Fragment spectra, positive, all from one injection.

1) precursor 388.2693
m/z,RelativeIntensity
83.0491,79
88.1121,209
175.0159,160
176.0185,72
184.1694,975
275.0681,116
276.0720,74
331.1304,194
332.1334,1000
By mass alone: 88.1121 C5H14N+, 83.0491 C5H7O+. The spectrum may be mixed. Eluted at 81 s. Collision energy 30.

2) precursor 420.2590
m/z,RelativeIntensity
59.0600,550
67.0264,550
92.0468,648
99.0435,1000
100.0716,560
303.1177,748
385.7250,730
Ion formula probably C20H38NO8+. This scan alone may not settle the call. Eluted at 83 s. Collision energy 30.

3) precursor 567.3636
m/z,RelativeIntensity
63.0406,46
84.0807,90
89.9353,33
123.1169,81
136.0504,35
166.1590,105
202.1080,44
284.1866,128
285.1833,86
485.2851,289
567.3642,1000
By mass alone: 166.1590 C11H20N+, 123.1169 C9H15+, 84.0807 C5H10N+. Eluted at 84 s. Collision energy 30.

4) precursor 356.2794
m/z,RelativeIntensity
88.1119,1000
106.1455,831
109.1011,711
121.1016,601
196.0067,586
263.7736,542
Ion formula probably C20H38NO4+. Confidence 0.86. The spectrum may be mixed. Eluted at 83 s. Collision energy 30.

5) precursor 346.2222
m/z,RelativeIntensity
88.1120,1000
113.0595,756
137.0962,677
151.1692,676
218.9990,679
Ion formula probably C17H32NO6+. This scan alone may not settle the call. Confidence 0.87. Eluted at 83 s. Collision energy 30.

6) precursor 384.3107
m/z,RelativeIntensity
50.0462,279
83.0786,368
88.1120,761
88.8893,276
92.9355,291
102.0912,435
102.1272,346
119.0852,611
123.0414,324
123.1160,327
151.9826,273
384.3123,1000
Ion formula probably C22H42NO4+. This scan alone may not settle the call. Confidence 0.88. The spectrum may be mixed. Eluted at 81 s. Collision energy 30.

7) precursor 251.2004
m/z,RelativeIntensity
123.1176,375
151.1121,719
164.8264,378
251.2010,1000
Ion formula probably C16H27O2+. Confidence 0.77. The spectrum may be mixed. Eluted at 82 s. Collision energy 30.

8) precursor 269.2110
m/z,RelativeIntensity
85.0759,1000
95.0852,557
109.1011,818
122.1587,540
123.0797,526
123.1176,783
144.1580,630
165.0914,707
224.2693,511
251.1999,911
Neutral losses: H2O to 251.1999. The ion is C16H29O3+. This scan alone may not settle the call. The spectrum may be mixed. Eluted at 82 s. Collision energy 30.

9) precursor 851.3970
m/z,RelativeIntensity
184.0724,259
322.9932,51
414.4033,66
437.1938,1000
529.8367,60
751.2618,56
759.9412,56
Ion formula probably C48H60NaO12+. This ion alone may not settle the call. Confidence 0.62. Eluted at 82 s. Collision energy 30.

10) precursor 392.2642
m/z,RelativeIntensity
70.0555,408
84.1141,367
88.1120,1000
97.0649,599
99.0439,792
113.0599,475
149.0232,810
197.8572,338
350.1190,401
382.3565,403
Ion formula probably C19H38NO7+. This ion alone may not settle the call. Confidence 0.80. The spectrum may be mixed. Eluted at 82 s. Collision energy 30.

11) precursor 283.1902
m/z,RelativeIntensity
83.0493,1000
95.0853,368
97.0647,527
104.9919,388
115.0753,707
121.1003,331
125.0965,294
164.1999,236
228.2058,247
Ion formula probably C16H27O4+. Confidence 0.80. The spectrum may be mixed. Eluted at 84 s. Collision energy 30.

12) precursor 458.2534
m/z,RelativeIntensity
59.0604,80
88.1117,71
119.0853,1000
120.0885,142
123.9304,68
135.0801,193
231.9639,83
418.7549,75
By mass alone: 135.0801 C9H11O+, 119.0853 C9H11+, 88.1117 C5H14N+, 59.0604 C2H7N2+. Candidate ion formulas, none certain: C26H36NO6+ (54% of fragment height). The spectrum may be mixed. Eluted at 84 s. Collision energy 30.

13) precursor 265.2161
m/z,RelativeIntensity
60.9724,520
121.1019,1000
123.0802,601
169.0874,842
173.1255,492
The ion is C17H29O2+. This scan alone may not settle the call. Much of the strong signal is not assigned to this ion. Eluted at 82 s. Collision energy 30.

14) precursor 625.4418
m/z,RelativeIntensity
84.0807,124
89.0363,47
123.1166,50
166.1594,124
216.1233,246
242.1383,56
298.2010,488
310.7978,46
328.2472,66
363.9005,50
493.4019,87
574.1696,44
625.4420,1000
By mass alone: 123.1166 C9H15+, 84.0807 C5H10N+. Eluted at 82 s. Collision energy 30.

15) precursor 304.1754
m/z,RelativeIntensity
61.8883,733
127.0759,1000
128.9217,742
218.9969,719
Ion formula probably C14H26NO6+. This scan alone may not settle the call. Much of the strong signal is not assigned to this ion. The spectrum may be mixed. Eluted at 81 s. Collision energy 30.

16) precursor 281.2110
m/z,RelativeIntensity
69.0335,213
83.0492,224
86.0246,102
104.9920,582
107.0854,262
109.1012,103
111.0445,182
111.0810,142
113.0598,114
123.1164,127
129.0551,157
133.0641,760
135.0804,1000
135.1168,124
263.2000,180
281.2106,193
Ion formula probably C17H29O3+. Confidence 0.85. The spectrum may be mixed. Eluted at 80 s. Collision energy 30.

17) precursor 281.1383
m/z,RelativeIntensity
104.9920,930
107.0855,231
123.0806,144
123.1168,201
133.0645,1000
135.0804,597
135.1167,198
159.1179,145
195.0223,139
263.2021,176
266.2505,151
Neutral losses: C6H10O4 to 135.0804. Ion formula probably C15H21O5+. Confidence 0.81. The spectrum may be mixed. Eluted at 83 s. Collision energy 30.
Ranked candidates for C15H20O5 [M+H]+: Phaseic acid, CC(C=CC1(O)C2(C)COC1(C)CC(=O)C2)=CC(=O)O 0.20; none of these 0.80

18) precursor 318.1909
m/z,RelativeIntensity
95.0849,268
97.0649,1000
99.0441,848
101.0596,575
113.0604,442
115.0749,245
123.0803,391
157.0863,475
Ion formula probably C15H28NO6+. Confidence 0.87. Eluted at 83 s. Collision energy 30.

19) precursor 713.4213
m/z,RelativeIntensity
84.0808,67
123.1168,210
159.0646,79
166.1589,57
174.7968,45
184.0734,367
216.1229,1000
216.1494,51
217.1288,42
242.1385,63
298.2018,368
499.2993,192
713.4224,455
By mass alone: 166.1589 C11H20N+, 159.0646 C7H11O4+, 123.1168 C9H15+, 84.0808 C5H10N+. Eluted at 81 s. Collision energy 30.

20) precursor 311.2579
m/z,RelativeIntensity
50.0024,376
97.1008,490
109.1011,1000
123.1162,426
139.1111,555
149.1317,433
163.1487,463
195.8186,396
Ion formula probably C19H35O3+. Confidence 0.90. The spectrum may be mixed. Eluted at 82 s. Collision energy 30.

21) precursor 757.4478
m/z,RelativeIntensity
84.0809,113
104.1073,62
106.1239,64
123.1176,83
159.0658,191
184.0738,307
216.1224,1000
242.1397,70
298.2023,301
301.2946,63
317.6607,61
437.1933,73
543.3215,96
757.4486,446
By mass alone: 159.0658 C8H7N4+, 84.0809 C5H10N+. Eluted at 83 s. Collision energy 30.

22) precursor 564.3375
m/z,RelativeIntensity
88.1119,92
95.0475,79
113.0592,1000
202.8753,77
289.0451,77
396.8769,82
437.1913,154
Ion formula probably C27H50NO11+. This scan alone may not settle the call. Confidence 0.88. Eluted at 83 s. Collision energy 30.

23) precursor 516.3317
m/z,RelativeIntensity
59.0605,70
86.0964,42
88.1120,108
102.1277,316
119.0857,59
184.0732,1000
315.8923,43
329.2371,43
By mass alone: 119.0857 C9H11+, 102.1277 C6H16N+, 88.1120 C5H14N+, 59.0605 C2H7N2+. The spectrum may be mixed. Eluted at 82 s. Collision energy 30.

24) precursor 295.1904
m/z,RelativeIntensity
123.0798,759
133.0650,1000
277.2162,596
Ion formula probably C17H27O4+. This scan alone may not settle the call. Confidence 0.88. The spectrum may be mixed. Eluted at 81 s. Collision energy 30.

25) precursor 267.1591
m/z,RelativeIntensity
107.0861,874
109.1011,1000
Ion formula probably C15H23O4+. This scan alone may not settle the call. Confidence 0.87. The spectrum may be mixed. Eluted at 81 s. Collision energy 30.

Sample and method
Instrument: Thermo Orbitrap ID-X Tribrid
Method: positive mode lipidomics, C18
Run type: pooled QC
This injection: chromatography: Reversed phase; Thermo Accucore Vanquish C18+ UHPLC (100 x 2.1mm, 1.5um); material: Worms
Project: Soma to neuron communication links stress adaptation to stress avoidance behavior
